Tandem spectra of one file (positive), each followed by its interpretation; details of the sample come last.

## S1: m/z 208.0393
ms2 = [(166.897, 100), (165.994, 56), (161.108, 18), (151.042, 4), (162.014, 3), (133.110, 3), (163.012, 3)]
Reads as inorganic or metal-containing ion. A better scan would help confirm this. It comes off at 21.8 min.

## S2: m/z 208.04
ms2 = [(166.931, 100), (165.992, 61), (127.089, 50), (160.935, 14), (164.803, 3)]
Reads as inorganic or metal-containing ion. A better scan would help confirm this. It comes off at 22.9 min.

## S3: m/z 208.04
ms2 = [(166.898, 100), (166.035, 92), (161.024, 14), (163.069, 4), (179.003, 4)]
Reads as inorganic or metal-containing ion. A better scan would help confirm this. It comes off at 23.3 min.

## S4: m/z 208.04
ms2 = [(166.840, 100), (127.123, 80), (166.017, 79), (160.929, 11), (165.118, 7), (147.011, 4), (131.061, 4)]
Reads as inorganic or metal-containing ion. A better scan would help confirm this. It comes off at 24.0 min.

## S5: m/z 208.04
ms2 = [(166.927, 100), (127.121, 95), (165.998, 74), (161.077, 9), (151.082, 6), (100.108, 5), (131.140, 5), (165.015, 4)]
Reads as inorganic or metal-containing ion. A better scan would help confirm this. It comes off at 25.0 min.

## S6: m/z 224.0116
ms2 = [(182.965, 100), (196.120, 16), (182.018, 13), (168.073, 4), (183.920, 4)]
Reads as inorganic or metal-containing ion. A better scan would help confirm this. It comes off at 25.1 min.

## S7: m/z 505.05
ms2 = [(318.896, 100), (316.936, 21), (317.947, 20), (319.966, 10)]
Reads as inorganic or metal-containing ion. It comes off at 26.8 min.

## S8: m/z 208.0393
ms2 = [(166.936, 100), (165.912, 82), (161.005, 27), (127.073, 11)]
Reads as inorganic or metal-containing ion. A better scan would help confirm this. It comes off at 34.7 min.

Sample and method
Organism: Thalassiosira pseudonana
Instrument: Thermo Scientific LTQ FT Ultra
Preparation in this study: Extracts reconstituted in 90:10 water:acetonitrile; reverse-phase Synergi Fusion-RP column; LTQ FT Ultra, ESI positive, m/z 100-1000.
Extract: 90:10 water:acetonitrile
Method: reverse phase LC, LTQ FT Ultra, ESI positive
Data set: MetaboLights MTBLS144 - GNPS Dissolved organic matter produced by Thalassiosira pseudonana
